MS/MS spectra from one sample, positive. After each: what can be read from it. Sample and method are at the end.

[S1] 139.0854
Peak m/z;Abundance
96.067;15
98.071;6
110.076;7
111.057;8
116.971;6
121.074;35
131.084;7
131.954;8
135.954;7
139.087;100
Precursor loses H2O to 121.074. The ion is C7H11N2O+. A better scan would help confirm this. Retention 11.4 min.

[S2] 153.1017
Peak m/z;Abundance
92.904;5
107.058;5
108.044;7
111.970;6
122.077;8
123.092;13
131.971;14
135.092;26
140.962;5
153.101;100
Precursor loses C2H7N to 108.044, C2H6O to 107.058. Tentative composition C8H13N2O+. Retention 11.2 min.

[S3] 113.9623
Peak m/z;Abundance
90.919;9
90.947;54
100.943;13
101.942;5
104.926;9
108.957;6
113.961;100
Probably not a sample metabolite as such: iron adduct ion, FeC2H4NO+. A better scan would help confirm this. (p = 0.90). Retention 11.2 min.

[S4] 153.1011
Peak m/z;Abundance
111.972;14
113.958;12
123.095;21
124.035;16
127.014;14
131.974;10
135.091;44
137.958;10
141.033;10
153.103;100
Precursor loses H2O to 135.091. The ion is C8H13N2O+. A better scan would help confirm this. Retention 11.3 min.

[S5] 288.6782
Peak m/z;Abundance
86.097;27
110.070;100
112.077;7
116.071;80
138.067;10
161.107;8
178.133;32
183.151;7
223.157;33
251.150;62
By mass alone: 86.097 C5H12N+. Commonly read as 86.097 (leucine or isoleucine immonium), though other structures fit. Retention 11.2 min.

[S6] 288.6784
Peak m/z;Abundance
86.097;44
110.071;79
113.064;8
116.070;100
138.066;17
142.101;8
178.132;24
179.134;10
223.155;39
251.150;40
By mass alone: 86.097 C5H12N+. Commonly read as 86.097 (leucine or isoleucine immonium), though other structures fit. Retention 11.2 min.

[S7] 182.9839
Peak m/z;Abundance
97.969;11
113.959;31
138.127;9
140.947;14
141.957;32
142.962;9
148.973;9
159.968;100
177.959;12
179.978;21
Reads as inorganic or metal-containing ion. A better scan would help confirm this. (p = 0.78). Retention 11.4 min.

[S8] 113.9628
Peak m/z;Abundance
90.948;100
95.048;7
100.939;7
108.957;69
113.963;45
Probably not a sample metabolite as such: iron adduct ion, FeC2H4NO+. A better scan would help confirm this. (p = 0.94). Retention 11.2 min.

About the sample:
Source given for the study: Escherichia coli
Mass spectrometer: maXis 4G
Study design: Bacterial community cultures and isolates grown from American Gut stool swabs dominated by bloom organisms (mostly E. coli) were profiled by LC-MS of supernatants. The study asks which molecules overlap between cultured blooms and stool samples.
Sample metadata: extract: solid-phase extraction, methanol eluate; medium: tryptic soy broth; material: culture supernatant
Title: AMG Bloom Attack
